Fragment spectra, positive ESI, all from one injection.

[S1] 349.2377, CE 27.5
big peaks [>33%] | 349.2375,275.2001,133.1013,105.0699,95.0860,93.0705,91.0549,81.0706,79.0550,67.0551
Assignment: Low-mass fragments fit 133.1013 C10H13+, 105.0699 C8H9+, 95.0860 C7H11+, 93.0705 C7H9+, 91.0549 C7H7+. Often a marker: 91.0549 (benzyl or tropylium); isomers are possible. Formula: undetermined. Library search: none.

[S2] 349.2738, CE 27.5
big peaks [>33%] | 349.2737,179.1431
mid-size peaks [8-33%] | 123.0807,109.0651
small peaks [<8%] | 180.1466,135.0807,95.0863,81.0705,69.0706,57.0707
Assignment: Tentatively 12,15-Epoxy-13,14-dimethyleicosa-10,12,14-trienoic acid, CCCCCc1oc(C=CCCCCCCCCC(=O)O)c(C)c1C or a related isomer (C22H36O3, [M+H]+). Class: Fatty Acyls.
Assigned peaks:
57.0707 C4H9+
69.0706 C5H9+
81.0705 C6H9+
95.0863 C7H11+
109.0651 C7H9O+
123.0807 C8H11O+
179.1431 C12H19O+ (loss of C10H18O2)
349.2737 C22H37O3+ precursor
Candidates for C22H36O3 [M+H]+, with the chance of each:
12,15-Epoxy-13,14-dimethyleicosa-10,12,14-trienoic acid, CCCCCc1oc(C=CCCCCCCCCC(=O)O)c(C)c1C, p=0.55
none of these, p=0.45

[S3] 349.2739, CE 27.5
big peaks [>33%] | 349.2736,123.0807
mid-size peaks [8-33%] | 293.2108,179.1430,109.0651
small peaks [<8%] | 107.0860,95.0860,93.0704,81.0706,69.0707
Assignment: Tentatively 12,15-Epoxy-13,14-dimethyleicosa-10,12,14-trienoic acid, CCCCCc1oc(C=CCCCCCCCCC(=O)O)c(C)c1C or a related isomer (C22H36O3, [M+H]+).
Assigned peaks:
69.0707 C5H9+
81.0706 C6H9+
93.0704 C7H9+
95.0860 C7H11+
107.0860 C8H11+
109.0651 C7H9O+
123.0807 C8H11O+
179.1430 C12H19O+ (loss of C10H18O2)
293.2108 C18H29O3+ (loss of C4H8)
349.2736 C22H37O3+ precursor
Candidates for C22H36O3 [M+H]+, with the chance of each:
12,15-Epoxy-13,14-dimethyleicosa-10,12,14-trienoic acid, CCCCCc1oc(C=CCCCCCCCCC(=O)O)c(C)c1C, p=0.54
none of these, p=0.46

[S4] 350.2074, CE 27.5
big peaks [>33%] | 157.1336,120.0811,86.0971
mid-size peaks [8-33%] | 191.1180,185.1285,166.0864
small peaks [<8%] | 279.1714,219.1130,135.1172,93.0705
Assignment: [M+H]+ of C18H27N3O4; probably Ile-Ala-Phe, CCC(C)C(N)C(=O)NC(C)C(=O)NC(Cc1ccccc1)C(=O)O or a near isomer. Class: Polypeptides.
Assigned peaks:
86.0971 C5H12N+
120.0811 C8H10N+
157.1336 C8H17N2O+ (loss of C10H11NO3)
166.0864 C9H12NO2+ (loss of C9H16N2O2)
185.1285 C9H17N2O2+ (loss of C9H11NO2)
191.1180 C11H15N2O+ (loss of C7H13NO3)
219.1130 C12H15N2O2+ (loss of C6H13NO2)
Candidates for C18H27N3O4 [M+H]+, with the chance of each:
Ile-Ala-Phe, CCC(C)C(N)C(=O)NC(C)C(=O)NC(Cc1ccccc1)C(=O)O, p=0.72
Leu-Ala-Phe, CC(C)CC(N)C(=O)NC(C)C(=O)NC(Cc1ccccc1)C(=O)O, p=0.06
none of these, p=0.22

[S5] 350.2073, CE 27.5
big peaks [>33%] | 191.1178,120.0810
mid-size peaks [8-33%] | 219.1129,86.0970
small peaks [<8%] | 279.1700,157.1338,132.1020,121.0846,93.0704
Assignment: Tentatively Ala-Phe-Ile, CCC(C)C(NC(=O)C(Cc1ccccc1)NC(=O)C(C)N)C(=O)O or a related isomer (C18H27N3O4, [M+H]+).
Assigned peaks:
86.0970 C5H12N+
120.0810 C8H10N+
191.1178 C11H15N2O+ (loss of C7H13NO3)
219.1129 C12H15N2O2+ (loss of C6H13NO2)
279.1700 C15H23N2O3+ (loss of C3H5NO)
Candidates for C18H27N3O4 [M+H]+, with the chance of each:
Ala-Phe-Leu, CC(C)CC(NC(=O)C(Cc1ccccc1)NC(=O)C(C)N)C(=O)O, p=0.16
Ala-Phe-Ile, CCC(C)C(NC(=O)C(Cc1ccccc1)NC(=O)C(C)N)C(=O)O, p=0.12
none of these, p=0.72

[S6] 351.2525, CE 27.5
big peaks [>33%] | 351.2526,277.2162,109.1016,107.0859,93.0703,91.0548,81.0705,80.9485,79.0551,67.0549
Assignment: Ion C21H35O4+, likely [M+H]+ of C21H34O4; structure open.
Assigned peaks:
67.0549 C5H7+
79.0551 C6H7+
81.0705 C6H9+
91.0548 C7H7+
93.0703 C7H9+
107.0859 C8H11+
109.1016 C8H13+
277.2162 C18H29O2+ (loss of C3H6O2)
351.2526 C21H35O4+ precursor

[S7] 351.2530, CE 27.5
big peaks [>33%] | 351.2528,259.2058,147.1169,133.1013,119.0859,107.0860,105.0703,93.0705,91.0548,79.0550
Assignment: Tentatively the lipid MG 18:4 (C21H34O4, [M+H]+).
Assigned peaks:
79.0550 C6H7+
91.0548 C7H7+
93.0705 C7H9+
105.0703 C8H9+
107.0860 C8H11+
119.0859 C9H11+
133.1013 C10H13+
147.1169 C11H15+
259.2058 C18H27O+ (loss of C3H8O3)
351.2528 C21H35O4+ precursor

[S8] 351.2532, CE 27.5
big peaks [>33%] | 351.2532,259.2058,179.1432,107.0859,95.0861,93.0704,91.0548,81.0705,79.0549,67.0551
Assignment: Ion C21H35O4+, likely [M+H]+ of C21H34O4; structure open.
Assigned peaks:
67.0551 C5H7+
79.0549 C6H7+
81.0705 C6H9+
91.0548 C7H7+
93.0704 C7H9+
95.0861 C7H11+
107.0859 C8H11+
179.1432 C12H19O+ (loss of C9H16O3)
259.2058 C18H27O+ (loss of C3H8O3)
351.2532 C21H35O4+ precursor

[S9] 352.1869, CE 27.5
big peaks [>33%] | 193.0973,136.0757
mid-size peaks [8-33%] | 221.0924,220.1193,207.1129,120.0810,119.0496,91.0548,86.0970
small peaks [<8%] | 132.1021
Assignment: Tentatively Tyr-Gly-Leu, CC(C)CC(NC(=O)CNC(=O)C(N)Cc1ccc(O)cc1)C(=O)O or a related isomer (C17H25N3O5, [M+H]+).
Assigned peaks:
86.0970 C5H12N+
91.0548 C7H7+
119.0496 C8H7O+
120.0810 C8H10N+
132.1021 C6H14NO2+
136.0757 C8H10NO+
193.0973 C10H13N2O2+ (loss of C7H13NO3)
207.1129 C11H15N2O2+ (loss of C6H11NO3)
221.0924 C11H13N2O3+ (loss of C6H13NO2)
Candidates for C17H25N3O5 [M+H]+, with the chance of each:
Tyr-Gly-Leu, CC(C)CC(NC(=O)CNC(=O)C(N)Cc1ccc(O)cc1)C(=O)O, p=0.24
Tyr-Gly-Ile, CCC(C)C(NC(=O)CNC(=O)C(N)Cc1ccc(O)cc1)C(=O)O, p=0.07
none of these, p=0.69

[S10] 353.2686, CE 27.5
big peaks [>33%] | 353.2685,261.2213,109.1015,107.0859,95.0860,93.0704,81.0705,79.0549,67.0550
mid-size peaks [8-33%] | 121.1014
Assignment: Tentatively the lipid MG 18:3 (C21H36O4, [M+H]+).
Assigned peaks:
67.0550 C5H7+
79.0549 C6H7+
81.0705 C6H9+
93.0704 C7H9+
95.0860 C7H11+
107.0859 C8H11+
109.1015 C8H13+
121.1014 C9H13+
261.2213 C18H29O+ (loss of C3H8O3)
353.2685 C21H37O4+ precursor

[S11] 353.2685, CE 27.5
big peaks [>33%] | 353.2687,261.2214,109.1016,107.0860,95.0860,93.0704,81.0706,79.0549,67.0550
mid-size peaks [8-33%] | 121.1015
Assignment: Tentatively the lipid MG 18:3 (C21H36O4, [M+H]+).
Assigned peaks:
67.0550 C5H7+
79.0549 C6H7+
81.0706 C6H9+
93.0704 C7H9+
95.0860 C7H11+
107.0860 C8H11+
109.1016 C8H13+
121.1015 C9H13+
261.2214 C18H29O+ (loss of C3H8O3)
353.2687 C21H37O4+ precursor

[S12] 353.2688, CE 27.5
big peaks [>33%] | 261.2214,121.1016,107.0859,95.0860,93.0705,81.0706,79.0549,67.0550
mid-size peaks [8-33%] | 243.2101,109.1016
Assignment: Tentatively the lipid MG 18:3 (C21H36O4, [M+H]+).
Assigned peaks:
67.0550 C5H7+
79.0549 C6H7+
81.0706 C6H9+
93.0705 C7H9+
95.0860 C7H11+
107.0859 C8H11+
109.1016 C8H13+
121.1016 C9H13+
243.2101 C18H27+ (loss of C3H10O4)
261.2214 C18H29O+ (loss of C3H8O3)

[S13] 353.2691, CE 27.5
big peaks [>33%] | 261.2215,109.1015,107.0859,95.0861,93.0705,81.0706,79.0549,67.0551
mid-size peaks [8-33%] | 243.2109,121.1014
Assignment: Tentatively the lipid MG 18:3 (C21H36O4, [M+H]+).
Assigned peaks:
67.0551 C5H7+
79.0549 C6H7+
81.0706 C6H9+
93.0705 C7H9+
95.0861 C7H11+
107.0859 C8H11+
109.1015 C8H13+
121.1014 C9H13+
243.2109 C18H27+ (loss of C3H10O4)
261.2215 C18H29O+ (loss of C3H8O3)

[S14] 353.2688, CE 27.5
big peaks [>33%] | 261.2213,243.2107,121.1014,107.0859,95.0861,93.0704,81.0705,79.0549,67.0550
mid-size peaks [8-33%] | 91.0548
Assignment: Tentatively the lipid MG 18:3 (C21H36O4, [M+H]+).
Assigned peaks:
67.0550 C5H7+
79.0549 C6H7+
81.0705 C6H9+
91.0548 C7H7+
93.0704 C7H9+
95.0861 C7H11+
107.0859 C8H11+
121.1014 C9H13+
243.2107 C18H27+ (loss of C3H10O4)
261.2213 C18H29O+ (loss of C3H8O3)

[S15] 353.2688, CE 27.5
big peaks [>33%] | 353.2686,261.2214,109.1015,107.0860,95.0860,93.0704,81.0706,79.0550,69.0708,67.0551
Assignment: Tentatively the lipid MG 18:3 (C21H36O4, [M+H]+).
Assigned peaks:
67.0551 C5H7+
69.0708 C5H9+
79.0550 C6H7+
81.0706 C6H9+
93.0704 C7H9+
95.0860 C7H11+
107.0860 C8H11+
109.1015 C8H13+
261.2214 C18H29O+ (loss of C3H8O3)
353.2686 C21H37O4+ precursor

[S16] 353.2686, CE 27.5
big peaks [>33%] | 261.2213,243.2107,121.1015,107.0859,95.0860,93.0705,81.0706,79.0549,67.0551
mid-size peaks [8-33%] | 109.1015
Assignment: Tentatively the lipid MG 18:3 (C21H36O4, [M+H]+).
Assigned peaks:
67.0551 C5H7+
79.0549 C6H7+
81.0706 C6H9+
93.0705 C7H9+
95.0860 C7H11+
107.0859 C8H11+
109.1015 C8H13+
121.1015 C9H13+
243.2107 C18H27+ (loss of C3H10O4)
261.2213 C18H29O+ (loss of C3H8O3)

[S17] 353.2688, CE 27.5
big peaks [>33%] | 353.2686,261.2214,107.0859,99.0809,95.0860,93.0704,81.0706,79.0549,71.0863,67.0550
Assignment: Tentatively the lipid MG 18:3 (C21H36O4, [M+H]+).
Assigned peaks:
67.0550 C5H7+
71.0863 C5H11+
79.0549 C6H7+
81.0706 C6H9+
93.0704 C7H9+
95.0860 C7H11+
99.0809 C6H11O+
107.0859 C8H11+
261.2214 C18H29O+ (loss of C3H8O3)
353.2686 C21H37O4+ precursor

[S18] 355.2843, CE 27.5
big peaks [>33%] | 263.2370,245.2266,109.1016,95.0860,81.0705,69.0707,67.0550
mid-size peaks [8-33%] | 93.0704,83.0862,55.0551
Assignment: Ion C21H39O4+, likely [M+H]+ of C21H38O4; structure open.
Assigned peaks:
55.0551 C4H7+
67.0550 C5H7+
69.0707 C5H9+
81.0705 C6H9+
83.0862 C6H11+
93.0704 C7H9+
95.0860 C7H11+
109.1016 C8H13+
245.2266 C18H29+ (loss of C3H10O4)
263.2370 C18H31O+ (loss of C3H8O3)

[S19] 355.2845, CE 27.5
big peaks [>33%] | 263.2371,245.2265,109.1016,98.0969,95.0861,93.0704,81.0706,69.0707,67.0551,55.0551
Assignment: Ion C21H39O4+, likely [M+H]+ of C21H38O4; structure open.
Assigned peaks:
55.0551 C4H7+
67.0551 C5H7+
69.0707 C5H9+
81.0706 C6H9+
93.0704 C7H9+
95.0861 C7H11+
109.1016 C8H13+
245.2265 C18H29+ (loss of C3H10O4)
263.2371 C18H31O+ (loss of C3H8O3)

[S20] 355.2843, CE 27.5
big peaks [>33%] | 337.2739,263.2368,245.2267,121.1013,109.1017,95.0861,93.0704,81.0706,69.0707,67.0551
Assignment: Ion C21H39O4+, likely [M+H]+ of C21H38O4; structure open.
Assigned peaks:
67.0551 C5H7+
69.0707 C5H9+
81.0706 C6H9+
93.0704 C7H9+
95.0861 C7H11+
109.1017 C8H13+
121.1013 C9H13+
245.2267 C18H29+ (loss of C3H10O4)
263.2368 C18H31O+ (loss of C3H8O3)
337.2739 C21H37O3+ (loss of H2O)

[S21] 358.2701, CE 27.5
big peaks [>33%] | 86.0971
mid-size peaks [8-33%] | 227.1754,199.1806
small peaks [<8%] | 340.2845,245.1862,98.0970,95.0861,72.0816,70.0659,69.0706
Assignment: Ion C18H36N3O4+, likely [M+H]+ of C18H35N3O4; structure open.
Assigned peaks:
69.0706 C5H9+
72.0816 C4H10N+
86.0971 C5H12N+
98.0970 C6H12N+
199.1806 C11H23N2O+ (loss of C7H13NO3)
227.1754 C12H23N2O2+ (loss of C6H13NO2)
245.1862 C12H25N2O3+ (loss of C6H11NO)
Candidates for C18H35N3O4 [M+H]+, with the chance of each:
Leu-leu-leu, CC(C)CC(N)C(=O)NC(CC(C)C)C(=O)NC(CC(C)C)C(=O)O, p=0.15
Ile-Ile-Ile, CCC(C)C(N)C(=O)NC(C(=O)NC(C(=O)O)C(C)CC)C(C)CC, p=0.04
none of these, p=0.81

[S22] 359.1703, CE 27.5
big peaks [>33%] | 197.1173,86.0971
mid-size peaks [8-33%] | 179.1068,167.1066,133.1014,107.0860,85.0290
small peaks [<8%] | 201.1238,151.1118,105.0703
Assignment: Losses from the precursor: C6H10O5 to 197.1173, C6H12O6 to 179.1068. Low-mass fragments fit 151.1118 C10H15O+, 133.1014 C10H13+, 107.0860 C8H11+, 105.0703 C8H9+, 85.0290 C4H5O2+. Formula: undetermined. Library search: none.

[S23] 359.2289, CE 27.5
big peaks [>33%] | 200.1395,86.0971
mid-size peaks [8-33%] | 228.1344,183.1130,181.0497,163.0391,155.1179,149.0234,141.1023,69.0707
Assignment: Tentatively Asn-Leu-Ile, CCC(C)C(NC(=O)C(CC(C)C)NC(=O)C(N)CC(N)=O)C(=O)O or a related isomer (C16H30N4O5, [M+H]+). Class: Polypeptides.
Assigned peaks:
69.0707 C5H9+
86.0971 C5H12N+
141.1023 C7H13N2O+
149.0234 C8H5O3+
155.1179 C8H15N2O+
163.0391 C9H7O3+ (loss of C7H24N4O2)
181.0497 C9H9O4+ (loss of C7H22N4O)
183.1130 C9H15N2O2+ (loss of C7H16N2O3)
200.1395 C9H18N3O2+ (loss of C7H13NO3)
228.1344 C10H18N3O3+ (loss of C6H13NO2)
Candidates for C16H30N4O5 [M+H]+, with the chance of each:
Asn-Ile-Ile, CCC(C)C(NC(=O)C(NC(=O)C(N)CC(N)=O)C(C)CC)C(=O)O, p=0.10
Asn-Ile-Leu, CCC(C)C(NC(=O)C(N)CC(N)=O)C(=O)NC(CC(C)C)C(=O)O, p=0.04
Asn-Leu-Ile, CCC(C)C(NC(=O)C(CC(C)C)NC(=O)C(N)CC(N)=O)C(=O)O, p=0.04
none of these, p=0.82

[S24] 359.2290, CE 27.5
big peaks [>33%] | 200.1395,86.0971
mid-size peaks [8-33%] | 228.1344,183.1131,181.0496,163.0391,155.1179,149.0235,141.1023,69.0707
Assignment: Tentatively Asn-Leu-Ile, CCC(C)C(NC(=O)C(CC(C)C)NC(=O)C(N)CC(N)=O)C(=O)O or a related isomer (C16H30N4O5, [M+H]+). Class: Polypeptides.
Assigned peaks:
69.0707 C5H9+
86.0971 C5H12N+
141.1023 C7H13N2O+
149.0235 C8H5O3+
155.1179 C8H15N2O+
163.0391 C9H7O3+ (loss of C7H24N4O2)
181.0496 C9H9O4+ (loss of C7H22N4O)
183.1131 C9H15N2O2+ (loss of C7H16N2O3)
200.1395 C9H18N3O2+ (loss of C7H13NO3)
228.1344 C10H18N3O3+ (loss of C6H13NO2)
Candidates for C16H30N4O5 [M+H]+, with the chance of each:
Asn-Ile-Ile, CCC(C)C(NC(=O)C(NC(=O)C(N)CC(N)=O)C(C)CC)C(=O)O, p=0.10
Asn-Ile-Leu, CCC(C)C(NC(=O)C(N)CC(N)=O)C(=O)NC(CC(C)C)C(=O)O, p=0.04
Asn-Leu-Ile, CCC(C)C(NC(=O)C(CC(C)C)NC(=O)C(N)CC(N)=O)C(=O)O, p=0.04
none of these, p=0.82

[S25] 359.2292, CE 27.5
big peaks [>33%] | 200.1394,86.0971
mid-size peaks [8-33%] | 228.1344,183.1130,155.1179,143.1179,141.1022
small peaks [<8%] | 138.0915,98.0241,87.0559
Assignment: Tentatively Asn-Leu-Ile, CCC(C)C(NC(=O)C(CC(C)C)NC(=O)C(N)CC(N)=O)C(=O)O or a related isomer (C16H30N4O5, [M+H]+). Class: Polypeptides.
Assigned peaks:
86.0971 C5H12N+
87.0559 C3H7N2O+
98.0241 C4H4NO2+
138.0915 C8H12NO+
141.1022 C7H13N2O+
143.1179 C7H15N2O+
155.1179 C8H15N2O+
183.1130 C9H15N2O2+ (loss of C7H16N2O3)
200.1394 C9H18N3O2+ (loss of C7H13NO3)
228.1344 C10H18N3O3+ (loss of C6H13NO2)
Candidates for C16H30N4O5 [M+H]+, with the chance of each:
Asn-Ile-Ile, CCC(C)C(NC(=O)C(NC(=O)C(N)CC(N)=O)C(C)CC)C(=O)O, p=0.10
Asn-Ile-Leu, CCC(C)C(NC(=O)C(N)CC(N)=O)C(=O)NC(CC(C)C)C(=O)O, p=0.04
Asn-Leu-Ile, CCC(C)C(NC(=O)C(CC(C)C)NC(=O)C(N)CC(N)=O)C(=O)O, p=0.04
none of these, p=0.82

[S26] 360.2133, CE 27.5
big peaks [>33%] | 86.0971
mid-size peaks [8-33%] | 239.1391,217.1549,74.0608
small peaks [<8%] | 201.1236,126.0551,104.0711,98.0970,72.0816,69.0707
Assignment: Ion C16H30N3O6+, likely [M+H]+ of C16H29N3O6; structure open.
Assigned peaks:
69.0707 C5H9+
72.0816 C4H10N+
74.0608 C3H8NO+
86.0971 C5H12N+
98.0970 C6H12N+
126.0551 C6H8NO2+
201.1236 C9H17N2O3+ (loss of C7H13NO3)
217.1549 C10H21N2O3+ (loss of C6H9NO3)
239.1391 C12H19N2O3+ (loss of C4H11NO3)

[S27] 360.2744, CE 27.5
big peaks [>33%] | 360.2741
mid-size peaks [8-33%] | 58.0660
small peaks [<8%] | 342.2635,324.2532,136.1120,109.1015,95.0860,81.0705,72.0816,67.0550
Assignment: Ion C19H38NO5+, likely [M+H]+ of C19H37NO5; structure open.
Assigned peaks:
58.0660 C3H8N+
67.0550 C5H7+
72.0816 C4H10N+
81.0705 C6H9+
95.0860 C7H11+
109.1015 C8H13+
136.1120 C9H14N+
324.2532 C19H34NO3+ (loss of 2 H2O)
342.2635 C19H36NO4+ (loss of H2O)
360.2741 C19H38NO5+ precursor

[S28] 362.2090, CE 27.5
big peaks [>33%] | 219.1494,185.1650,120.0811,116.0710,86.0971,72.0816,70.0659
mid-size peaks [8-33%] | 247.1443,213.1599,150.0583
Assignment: Ion C19H28N3O4+, likely [M+H]+ of C19H27N3O4; structure open. Class: Carboxylic acids and derivatives.
Assigned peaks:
70.0659 C4H8N+
72.0816 C4H10N+
86.0971 C5H12N+
116.0710 C5H10NO2+
120.0811 C8H10N+
185.1650 C10H21N2O+ (loss of C9H7NO3)
213.1599 C11H21N2O2+ (loss of C8H7NO2)
219.1494 C13H19N2O+ (loss of C6H9NO3)
247.1443 C14H19N2O2+ (loss of C5H9NO2)
Candidates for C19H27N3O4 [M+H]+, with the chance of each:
Val-Phe-Pro, CC(C)C(N)C(=O)NC(Cc1ccccc1)C(=O)N1CCCC1C(=O)O, p=0.43
none of these, p=0.57

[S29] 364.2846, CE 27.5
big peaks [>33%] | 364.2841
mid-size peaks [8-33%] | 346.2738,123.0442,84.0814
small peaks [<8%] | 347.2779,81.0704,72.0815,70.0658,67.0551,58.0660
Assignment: Ion C22H38NO3+, likely [M+H]+ of C22H37NO3; structure open. Class: Phenols.
Assigned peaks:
58.0660 C3H8N+
67.0551 C5H7+
70.0658 C4H8N+
72.0815 C4H10N+
81.0704 C6H9+
84.0814 C5H10N+
123.0442 C7H7O2+
346.2738 C22H36NO2+ (loss of H2O)
364.2841 C22H38NO3+ precursor

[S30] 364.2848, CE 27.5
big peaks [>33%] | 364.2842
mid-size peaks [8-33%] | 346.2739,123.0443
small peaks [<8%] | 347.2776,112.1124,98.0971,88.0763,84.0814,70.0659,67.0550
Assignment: Ion C22H38NO3+, likely [M+H]+ of C22H37NO3; structure open. Class: Phenols.
Assigned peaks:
67.0550 C5H7+
70.0659 C4H8N+
84.0814 C5H10N+
88.0763 C4H10NO+
98.0971 C6H12N+
112.1124 C7H14N+
123.0443 C7H7O2+
346.2739 C22H36NO2+ (loss of H2O)
364.2842 C22H38NO3+ precursor

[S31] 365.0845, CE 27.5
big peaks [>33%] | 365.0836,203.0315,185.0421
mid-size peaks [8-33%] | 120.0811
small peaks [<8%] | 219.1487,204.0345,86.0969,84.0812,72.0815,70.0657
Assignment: Losses from the precursor: C6H10O5 to 203.0315. Low-mass fragments fit 120.0811 C8H10N+. Formula: undetermined. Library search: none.

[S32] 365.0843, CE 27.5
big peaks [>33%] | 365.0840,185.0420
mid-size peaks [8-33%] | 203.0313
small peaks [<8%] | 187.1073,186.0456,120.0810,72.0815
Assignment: Losses from the precursor: C6H10O5 to 203.0313. Tentative formulas, best first: C13H21N2O6S2+ (score 0.10, explains 74%). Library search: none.

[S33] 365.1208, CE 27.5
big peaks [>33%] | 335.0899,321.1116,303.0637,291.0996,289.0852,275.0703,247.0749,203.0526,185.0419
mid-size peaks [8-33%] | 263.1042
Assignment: Tentative composition C16H22NaO8+.

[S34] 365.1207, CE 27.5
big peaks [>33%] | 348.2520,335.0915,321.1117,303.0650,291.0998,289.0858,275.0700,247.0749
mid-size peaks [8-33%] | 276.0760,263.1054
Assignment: Formula: undetermined. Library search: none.

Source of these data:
Species named by the depositors: Pinellia ternata
Instrument: Q Exactive
Dataset: Reference metabolome of Pinellia ternata, several tissues, redundant spectra removed
